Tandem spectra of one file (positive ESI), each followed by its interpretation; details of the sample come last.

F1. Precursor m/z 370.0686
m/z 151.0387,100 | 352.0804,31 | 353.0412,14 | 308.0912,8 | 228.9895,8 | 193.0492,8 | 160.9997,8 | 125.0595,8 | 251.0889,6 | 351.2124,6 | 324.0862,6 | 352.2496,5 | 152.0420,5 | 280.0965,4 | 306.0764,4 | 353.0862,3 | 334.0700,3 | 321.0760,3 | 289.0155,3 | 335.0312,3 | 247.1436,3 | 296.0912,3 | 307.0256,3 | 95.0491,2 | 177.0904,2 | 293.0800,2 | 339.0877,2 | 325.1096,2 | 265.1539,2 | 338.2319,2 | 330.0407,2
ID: Best ion formula, uncertain: C16H17ClNO7+. Another ion of the same compound would help confirm this. Confidence 0.69. tR 208 s.

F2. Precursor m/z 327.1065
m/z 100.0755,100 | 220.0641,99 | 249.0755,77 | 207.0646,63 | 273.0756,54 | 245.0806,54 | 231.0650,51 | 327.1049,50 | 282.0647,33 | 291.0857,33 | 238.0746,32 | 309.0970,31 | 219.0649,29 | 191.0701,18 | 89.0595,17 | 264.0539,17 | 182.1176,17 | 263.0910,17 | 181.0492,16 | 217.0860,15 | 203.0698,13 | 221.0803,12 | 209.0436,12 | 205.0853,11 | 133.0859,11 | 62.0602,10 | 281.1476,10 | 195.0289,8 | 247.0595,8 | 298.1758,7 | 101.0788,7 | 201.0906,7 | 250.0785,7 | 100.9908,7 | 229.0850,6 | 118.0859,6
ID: Precursor loses H2O to 309.0970, 2 H2O to 291.0857, 3 H2O to 273.0756, CH2O2 + H2O to 263.0910. By mass alone: 133.0859 C6H13O3+, 118.0859 C5H12NO2+, 100.0755 C5H10NO+, 89.0595 C4H9O2+, 62.0602 C2H8NO+. Possible markers: 89.0595 (polyethylene glycol unit). tR 171 s.

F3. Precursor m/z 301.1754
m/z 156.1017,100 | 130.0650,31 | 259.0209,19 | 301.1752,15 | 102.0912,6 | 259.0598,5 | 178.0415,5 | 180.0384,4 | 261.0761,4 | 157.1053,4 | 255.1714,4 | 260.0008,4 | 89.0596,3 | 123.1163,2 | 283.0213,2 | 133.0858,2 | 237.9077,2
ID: Best ion formula, uncertain: C14H25N2O5+. The call may need more than this one scan. Confidence 0.60. tR 107 s.

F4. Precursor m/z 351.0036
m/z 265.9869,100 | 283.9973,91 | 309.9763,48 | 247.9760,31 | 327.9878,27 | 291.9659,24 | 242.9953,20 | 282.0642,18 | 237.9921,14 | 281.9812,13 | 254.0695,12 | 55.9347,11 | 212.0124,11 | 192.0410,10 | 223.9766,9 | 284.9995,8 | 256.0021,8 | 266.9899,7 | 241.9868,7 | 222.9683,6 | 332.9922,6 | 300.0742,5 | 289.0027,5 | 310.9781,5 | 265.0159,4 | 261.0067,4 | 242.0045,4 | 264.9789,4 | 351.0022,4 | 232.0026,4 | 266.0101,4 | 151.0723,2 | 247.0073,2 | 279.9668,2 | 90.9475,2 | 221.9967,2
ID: Likely iron adduct ion: FeC13H13NO7+. Confidence 0.85. tR 166 s.

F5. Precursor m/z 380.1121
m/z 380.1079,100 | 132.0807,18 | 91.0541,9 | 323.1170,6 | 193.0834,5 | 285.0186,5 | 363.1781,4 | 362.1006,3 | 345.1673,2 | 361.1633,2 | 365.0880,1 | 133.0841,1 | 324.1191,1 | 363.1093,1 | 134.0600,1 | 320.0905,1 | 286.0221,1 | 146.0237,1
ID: Precursor loses H2O to 362.1006. By mass alone: 132.0807 C9H10N+, 91.0541 C7H7+. Possible markers: 91.0541 (benzyl or tropylium). tR 191 s.

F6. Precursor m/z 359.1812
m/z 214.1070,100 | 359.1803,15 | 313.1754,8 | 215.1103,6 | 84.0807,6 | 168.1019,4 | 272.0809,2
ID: Formula candidates: C16H27N2O7+ 0.65. Top candidate: [M+H]+ of C16H26N2O7. If C16H27N2O7+: peaks explained: 313.1754 C15H25N2O5+, 214.1070 C10H16NO4+, 168.1019 C9H14NO2+, 84.0807 C5H10N+. tR 43 s.

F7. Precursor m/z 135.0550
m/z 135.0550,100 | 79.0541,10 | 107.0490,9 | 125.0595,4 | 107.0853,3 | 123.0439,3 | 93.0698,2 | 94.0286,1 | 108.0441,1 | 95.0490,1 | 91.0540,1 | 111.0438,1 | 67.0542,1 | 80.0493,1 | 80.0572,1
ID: Peaks explained: 108.0441 C6H6NO+, 95.0490 C6H7O+, 94.0286 C5H4NO+, 80.0493 C5H6N+, 79.0541 C6H7+, 67.0542 C5H7+. C7H7N2O+; most likely C7H6N2O as [M+H]+. No structure assigned. tR 49 s.

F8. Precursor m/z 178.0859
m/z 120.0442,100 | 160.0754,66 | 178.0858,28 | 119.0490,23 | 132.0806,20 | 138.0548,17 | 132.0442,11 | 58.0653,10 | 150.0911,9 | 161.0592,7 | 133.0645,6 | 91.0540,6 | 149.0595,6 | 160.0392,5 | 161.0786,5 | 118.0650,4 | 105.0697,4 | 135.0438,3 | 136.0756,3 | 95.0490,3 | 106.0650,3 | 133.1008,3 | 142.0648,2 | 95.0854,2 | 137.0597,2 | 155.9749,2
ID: C10H12NO2+; most likely C10H11NO2 as [M+H]+. No structure assigned. A better scan would help confirm this. Confidence 0.78. tR 112 s.

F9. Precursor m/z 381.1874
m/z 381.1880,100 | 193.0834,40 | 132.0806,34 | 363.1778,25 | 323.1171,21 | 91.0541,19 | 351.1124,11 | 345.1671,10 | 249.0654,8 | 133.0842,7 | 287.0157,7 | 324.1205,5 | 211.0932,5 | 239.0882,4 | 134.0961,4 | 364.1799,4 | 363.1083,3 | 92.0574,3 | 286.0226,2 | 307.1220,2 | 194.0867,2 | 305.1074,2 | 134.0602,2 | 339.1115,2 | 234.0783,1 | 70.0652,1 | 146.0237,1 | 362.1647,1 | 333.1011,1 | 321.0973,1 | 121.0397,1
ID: Peaks explained: 363.1778 C18H28NaO6+, 193.0834 C9H14NaO3+, 91.0541 C7H7+. Best ion formula, uncertain: C18H30NaO7+. Confidence 0.59. tR 191 s.

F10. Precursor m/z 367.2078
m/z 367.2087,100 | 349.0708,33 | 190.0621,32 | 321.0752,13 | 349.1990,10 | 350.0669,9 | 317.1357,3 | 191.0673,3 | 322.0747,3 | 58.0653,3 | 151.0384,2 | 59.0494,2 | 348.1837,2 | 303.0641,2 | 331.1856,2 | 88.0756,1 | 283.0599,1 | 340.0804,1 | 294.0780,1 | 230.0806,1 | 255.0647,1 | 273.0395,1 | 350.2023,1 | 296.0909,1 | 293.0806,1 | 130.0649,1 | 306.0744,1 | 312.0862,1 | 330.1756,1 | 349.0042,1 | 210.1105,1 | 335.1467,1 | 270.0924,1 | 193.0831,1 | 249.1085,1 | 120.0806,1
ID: Best ion formula, uncertain: C18H32NaO6+. A better scan would help confirm this. tR 210 s.

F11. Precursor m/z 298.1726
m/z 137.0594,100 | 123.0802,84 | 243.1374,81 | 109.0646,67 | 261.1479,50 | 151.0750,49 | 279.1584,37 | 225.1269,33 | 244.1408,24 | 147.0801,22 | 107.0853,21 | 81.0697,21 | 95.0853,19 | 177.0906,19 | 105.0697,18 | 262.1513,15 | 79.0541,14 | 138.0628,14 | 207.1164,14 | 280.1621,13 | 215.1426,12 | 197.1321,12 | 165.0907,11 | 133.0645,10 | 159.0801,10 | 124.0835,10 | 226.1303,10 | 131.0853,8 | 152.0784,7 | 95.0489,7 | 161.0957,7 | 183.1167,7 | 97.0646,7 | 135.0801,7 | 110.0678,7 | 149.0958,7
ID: By mass alone: 97.0646 C6H9O+, 95.0853 C7H11+, 95.0489 C6H7O+, 81.0697 C6H9+, 79.0541 C6H7+. tR 225 s.

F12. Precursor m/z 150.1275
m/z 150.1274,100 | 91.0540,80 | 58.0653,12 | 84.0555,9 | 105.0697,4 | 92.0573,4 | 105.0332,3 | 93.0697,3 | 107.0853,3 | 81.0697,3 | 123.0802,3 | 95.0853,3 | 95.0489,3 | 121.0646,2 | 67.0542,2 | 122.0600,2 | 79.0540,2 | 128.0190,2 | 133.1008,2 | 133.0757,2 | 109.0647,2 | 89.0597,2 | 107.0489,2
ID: Fragments: 105.0697 C8H9+, 91.0540 C7H7+, 58.0653 C3H8N+. Tentatively Benzyltrimethylammonium, C[N+](C)(C)Cc1ccccc1 (C10H16N, [M]+). Confidence 0.60. tR 37 s.
Structure candidates for C10H16N [M]+, most likely first: 0.60 Benzyltrimethylammonium, C[N+](C)(C)Cc1ccccc1; 0.40 something else

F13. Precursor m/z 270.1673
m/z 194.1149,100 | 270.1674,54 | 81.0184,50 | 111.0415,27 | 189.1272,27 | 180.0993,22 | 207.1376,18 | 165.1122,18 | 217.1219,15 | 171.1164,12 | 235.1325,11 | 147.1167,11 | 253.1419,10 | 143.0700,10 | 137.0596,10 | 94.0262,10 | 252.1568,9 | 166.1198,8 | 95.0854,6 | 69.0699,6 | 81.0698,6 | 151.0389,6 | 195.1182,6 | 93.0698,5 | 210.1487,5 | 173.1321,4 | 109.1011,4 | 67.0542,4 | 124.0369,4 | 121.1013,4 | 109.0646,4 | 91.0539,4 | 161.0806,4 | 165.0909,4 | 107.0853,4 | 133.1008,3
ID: Main product ions: 194.1149 C9H17NNaO2+, 81.0184 CH5O4+. C12H25NNaO4+; most likely C12H25NO4 as [M+Na]+. No structure assigned. Confidence 0.76. tR 195 s.

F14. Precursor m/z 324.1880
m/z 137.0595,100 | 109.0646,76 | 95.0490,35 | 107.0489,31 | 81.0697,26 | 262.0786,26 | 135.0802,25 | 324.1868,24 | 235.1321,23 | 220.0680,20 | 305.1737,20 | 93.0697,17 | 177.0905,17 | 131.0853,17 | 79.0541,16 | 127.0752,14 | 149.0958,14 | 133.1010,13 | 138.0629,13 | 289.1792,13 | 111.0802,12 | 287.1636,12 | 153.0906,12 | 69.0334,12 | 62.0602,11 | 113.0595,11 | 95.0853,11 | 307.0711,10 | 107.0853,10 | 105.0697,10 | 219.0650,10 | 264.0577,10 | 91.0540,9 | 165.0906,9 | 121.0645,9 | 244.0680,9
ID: Best ion formula, uncertain: C18H27O5+. The selected precursor is its M+1 isotope peak. Confidence 0.78. tR 221 s.

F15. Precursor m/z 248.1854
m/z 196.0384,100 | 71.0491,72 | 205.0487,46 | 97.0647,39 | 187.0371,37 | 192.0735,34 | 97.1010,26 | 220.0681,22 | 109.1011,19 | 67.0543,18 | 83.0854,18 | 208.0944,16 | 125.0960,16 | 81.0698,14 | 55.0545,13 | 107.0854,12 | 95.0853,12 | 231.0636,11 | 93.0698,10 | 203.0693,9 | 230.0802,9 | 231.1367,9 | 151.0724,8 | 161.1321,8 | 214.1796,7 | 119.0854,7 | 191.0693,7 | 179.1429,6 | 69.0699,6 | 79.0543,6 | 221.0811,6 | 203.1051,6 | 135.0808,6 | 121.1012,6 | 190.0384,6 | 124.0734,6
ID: Peaks explained: 109.1011 C8H13+, 97.1010 C7H13+, 97.0647 C6H9O+, 83.0854 C6H11+, 71.0491 C4H7O+, 67.0543 C5H7+. C12H26NO4+; most likely C12H22O4 as [M+NH4]+. No structure assigned. tR 195 s.

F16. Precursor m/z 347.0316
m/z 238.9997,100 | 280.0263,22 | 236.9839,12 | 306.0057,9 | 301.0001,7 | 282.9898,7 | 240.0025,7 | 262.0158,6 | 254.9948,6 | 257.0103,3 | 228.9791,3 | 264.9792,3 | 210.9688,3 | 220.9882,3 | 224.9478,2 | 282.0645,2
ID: Likely iron adduct ion: FeC14H15N2O5+. Confidence 0.74. tR 163 s.

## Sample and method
Organism or sample type: Alternaria
Mass spectrometer: Q Exactive
Material: fungal culture extract
Extract: ethyl acetate
Time: 3 weeks
Method: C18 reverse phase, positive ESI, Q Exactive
Dataset: Chemical and Genetic Fungal Diversity
Repository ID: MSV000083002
